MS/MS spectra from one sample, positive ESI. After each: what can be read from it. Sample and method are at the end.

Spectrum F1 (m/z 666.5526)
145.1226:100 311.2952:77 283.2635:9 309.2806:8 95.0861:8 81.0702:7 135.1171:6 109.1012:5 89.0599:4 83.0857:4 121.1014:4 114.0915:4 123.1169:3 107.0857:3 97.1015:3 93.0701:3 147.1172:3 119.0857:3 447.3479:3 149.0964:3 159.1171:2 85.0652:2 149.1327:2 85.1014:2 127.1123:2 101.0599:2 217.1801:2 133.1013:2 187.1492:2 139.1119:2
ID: Formula candidates: C36H76NO9+ (score 0.80, explains 92%). The first would be C36H72O9 as [M+NH4]+. Under C36H76NO9+: fragment formulas: 311.2952 C20H39O2+, 283.2635 C18H35O2+, 145.1226 C8H17O2+, 135.1171 C10H15+, 109.1012 C8H13+, 95.0861 C7H11+, 81.0702 C6H9+. It comes off at 12.4 min.

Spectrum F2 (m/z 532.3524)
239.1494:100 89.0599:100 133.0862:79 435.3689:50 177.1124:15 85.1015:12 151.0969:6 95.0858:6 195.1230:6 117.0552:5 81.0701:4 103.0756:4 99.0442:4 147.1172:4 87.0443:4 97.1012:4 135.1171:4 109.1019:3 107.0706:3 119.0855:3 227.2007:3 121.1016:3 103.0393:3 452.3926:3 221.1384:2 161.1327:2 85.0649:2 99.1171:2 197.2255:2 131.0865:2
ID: [M+NH4]+ of C24H50O9S; a weak lead is CCCCCCCCCCCCCCOCCOCCOCCOCCOCCOS(=O)(=O)O or something close to it. Likely class: Organic sulfuric acids and derivatives. Confidence 0.55. It comes off at 12.4 min.
Ranked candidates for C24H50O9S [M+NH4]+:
  CCCCCCCCCCCCCCOCCOCCOCCOCCOCCOS(=O)(=O)O (0.55)
  something else (0.45)
Annotated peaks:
  m/z 435.3689 C24H51O6+ (loss of H3NO3S)
  m/z 239.1494 C10H23O6+
  m/z 195.1230 C8H19O5+
  m/z 177.1124 C8H17O4+
  m/z 151.0969 C6H15O4+
  m/z 117.0552 C5H9O3+
  m/z 103.0756 C5H11O2+
  m/z 99.0442 C5H7O2+
  m/z 95.0858 C7H11+
  m/z 89.0599 C4H9O2+
  m/z 85.1015 C6H13+
  m/z 81.0701 C6H9+

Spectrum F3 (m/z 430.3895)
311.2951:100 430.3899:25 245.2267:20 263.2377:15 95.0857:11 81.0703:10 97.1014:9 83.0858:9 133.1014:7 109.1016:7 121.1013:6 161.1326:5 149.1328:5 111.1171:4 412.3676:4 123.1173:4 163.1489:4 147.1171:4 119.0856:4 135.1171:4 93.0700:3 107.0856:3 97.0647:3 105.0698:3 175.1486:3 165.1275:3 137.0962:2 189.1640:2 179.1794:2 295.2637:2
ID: The ion is C25H52NO4+. This scan alone may not settle the call. Confidence 0.96. It comes off at 12.4 min.
Annotated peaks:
  m/z 430.3899 C25H52NO4+ (precursor)
  m/z 311.2951 C20H39O2+ (loss of C5H13NO2)
  m/z 163.1489 C12H19+
  m/z 161.1326 C12H17+
  m/z 149.1328 C11H17+
  m/z 123.1173 C9H15+
  m/z 121.1013 C9H13+
  m/z 111.1171 C8H15+
  m/z 109.1016 C8H13+
  m/z 97.1014 C7H13+
  m/z 95.0857 C7H11+
  m/z 83.0858 C6H11+
  m/z 81.0703 C6H9+

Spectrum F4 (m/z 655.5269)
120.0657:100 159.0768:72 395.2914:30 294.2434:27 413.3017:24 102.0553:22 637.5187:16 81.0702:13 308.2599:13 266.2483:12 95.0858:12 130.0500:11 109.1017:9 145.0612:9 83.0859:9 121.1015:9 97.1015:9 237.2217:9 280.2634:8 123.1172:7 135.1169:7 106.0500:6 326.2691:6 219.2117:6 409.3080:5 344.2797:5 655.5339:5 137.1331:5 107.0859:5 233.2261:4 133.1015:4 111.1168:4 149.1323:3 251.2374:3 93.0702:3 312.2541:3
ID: [M+H]+ of C37H70N2O7; a weak lead is CCCC(C)CCCCCCCCCC(CC(=O)NCC(=O)NC(CO)C(=O)O)OC(=O)CCCCCCCCCCCC(C)C or something close to it. Likely class: Carboxylic acids and derivatives. Confidence 0.51. It comes off at 12.4 min.
Annotated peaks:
  m/z 655.5339 C37H71N2O7+ (precursor)
  m/z 413.3017 C22H41N2O5+
  m/z 409.3080 C23H41N2O4+
  m/z 395.2914 C22H39N2O4+
  m/z 344.2797 C19H38NO4+
  m/z 326.2691 C19H36NO3+
  m/z 308.2599 C19H34NO2+
  m/z 294.2434 C18H32NO2+
  m/z 280.2634 C18H34NO+
  m/z 266.2483 C17H32NO+
  m/z 237.2217 C16H29O+
  m/z 233.2261 C17H29+
  m/z 219.2117 C16H27+
  m/z 159.0768 C6H11N2O3+
  m/z 145.0612 C5H9N2O3+
  m/z 137.1331 C10H17+
  m/z 135.1169 C10H15+
  m/z 130.0500 C5H8NO3+
  m/z 123.1172 C9H15+
  m/z 121.1015 C9H13+
  m/z 120.0657 C4H10NO3+
  m/z 109.1017 C8H13+
  m/z 107.0859 C8H11+
  m/z 106.0500 C3H8NO3+
  m/z 102.0553 C4H8NO2+
  m/z 97.1015 C7H13+
  m/z 95.0858 C7H11+
  m/z 83.0859 C6H11+
  m/z 81.0702 C6H9+

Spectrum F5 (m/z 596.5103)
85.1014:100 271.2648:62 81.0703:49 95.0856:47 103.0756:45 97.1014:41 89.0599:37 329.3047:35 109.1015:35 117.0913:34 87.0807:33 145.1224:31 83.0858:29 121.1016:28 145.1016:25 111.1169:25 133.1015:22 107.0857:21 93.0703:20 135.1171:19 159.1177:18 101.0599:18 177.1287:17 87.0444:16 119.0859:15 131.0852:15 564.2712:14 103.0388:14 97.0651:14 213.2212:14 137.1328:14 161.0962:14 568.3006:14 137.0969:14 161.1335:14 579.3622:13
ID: Best ion formula, uncertain: C32H70NO8+. This spectrum alone may not be enough to confirm it. Confidence 0.56. It comes off at 12.3 min.
Ranked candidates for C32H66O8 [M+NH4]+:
  CCCCCCCCCCCCCCCCCCOCCOCCOCCOCCOCCOCCOCCO (0.35)
  something else (0.65)
Annotated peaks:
  m/z 213.2212 C14H29O+
  m/z 177.1287 C12H17O+
  m/z 161.1335 C12H17+
  m/z 161.0962 C11H13O+
  m/z 159.1177 C12H15+
  m/z 145.1224 C8H17O2+
  m/z 145.1016 C11H13+
  m/z 137.1328 C10H17+
  m/z 137.0969 C9H13O+
  m/z 135.1171 C10H15+
  m/z 131.0852 C10H11+
  m/z 121.1016 C9H13+
  m/z 119.0859 C9H11+
  m/z 117.0913 C6H13O2+
  m/z 111.1169 C8H15+
  m/z 109.1015 C8H13+
  m/z 107.0857 C8H11+
  m/z 103.0756 C5H11O2+
  m/z 103.0388 C4H7O3+
  m/z 101.0599 C5H9O2+
  m/z 97.1014 C7H13+
  m/z 97.0651 C6H9O+
  m/z 95.0856 C7H11+
  m/z 93.0703 C7H9+
  m/z 87.0807 C5H11O+
  m/z 87.0444 C4H7O2+
  m/z 85.1014 C6H13+
  m/z 83.0858 C6H11+
  m/z 81.0703 C6H9+

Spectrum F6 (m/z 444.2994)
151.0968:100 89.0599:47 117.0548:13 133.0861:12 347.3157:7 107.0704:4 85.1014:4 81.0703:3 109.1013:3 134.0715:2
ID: [M+NH4]+ of C20H42O7S; a weak lead is 2-[2-(2-tetradecoxyethoxy)ethoxy]ethyl hydrogen sulfate, CCCCCCCCCCCCCCOCCOCCOCCOS(=O)(=O)O or something close to it. Likely class: Organic sulfuric acids and derivatives. Confidence 0.69. It comes off at 12.3 min.
Ranked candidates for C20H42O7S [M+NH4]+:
  2-[2-(2-tetradecoxyethoxy)ethoxy]ethyl hydrogen sulfate, CCCCCCCCCCCCCCOCCOCCOCCOS(=O)(=O)O (0.69)
  something else (0.31)
Annotated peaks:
  m/z 347.3157 C20H43O4+ (loss of H3NO3S)
  m/z 151.0968 C6H15O4+
  m/z 117.0548 C5H9O3+
  m/z 107.0704 C4H11O3+
  m/z 89.0599 C4H9O2+
  m/z 85.1014 C6H13+

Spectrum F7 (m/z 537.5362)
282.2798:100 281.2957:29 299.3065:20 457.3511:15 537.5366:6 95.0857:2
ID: Likely N-[2-(hexadecanoylamino)ethyl]hexadecanamide, CCCCCCCCCCCCCCCC(=O)NCCNC(=O)CCCCCCCCCCCCCCC or a close isomer (C34H68N2O2, [M+H]+). Likely class: Fatty Acyls. Confidence 0.72. It comes off at 12.5 min.
Ranked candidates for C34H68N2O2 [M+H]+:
  N-[2-(hexadecanoylamino)ethyl]hexadecanamide, CCCCCCCCCCCCCCCC(=O)NCCNC(=O)CCCCCCCCCCCCCCC (0.72)
  2-hexyl-N-[2-(2-hexyldecanoylamino)ethyl]decanamide, CCCCCCCCC(CCCCCC)C(=O)NCCNC(=O)C(CCCCCC)CCCCCCCC (0.04)
  something else (0.24)
Annotated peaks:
  m/z 537.5366 C34H69N2O2+ (precursor)
  m/z 299.3065 C18H39N2O+
  m/z 282.2798 C18H36NO+
  m/z 281.2957 C18H37N2+

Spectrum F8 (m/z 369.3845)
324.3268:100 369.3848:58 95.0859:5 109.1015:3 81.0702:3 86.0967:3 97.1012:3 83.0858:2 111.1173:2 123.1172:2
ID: Likely Stearamidopropyl dimethylamine, CCCCCCCCCCCCCCCCCC(=O)NCCCN(C)C or a close isomer (C23H48N2O, [M+H]+). Likely class: Fatty Acyls. Confidence 0.80. It comes off at 12.3 min.
Ranked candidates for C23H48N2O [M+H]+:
  Stearamidopropyl dimethylamine, CCCCCCCCCCCCCCCCCC(=O)NCCCN(C)C (0.80)
  something else (0.20)
Annotated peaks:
  m/z 369.3848 C23H49N2O+ (precursor)
  m/z 324.3268 C21H42NO+ (loss of C2H7N)
  m/z 95.0859 C7H11+

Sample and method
Source given for the study: environmental samples
Acquired on: Q Exactive
Material: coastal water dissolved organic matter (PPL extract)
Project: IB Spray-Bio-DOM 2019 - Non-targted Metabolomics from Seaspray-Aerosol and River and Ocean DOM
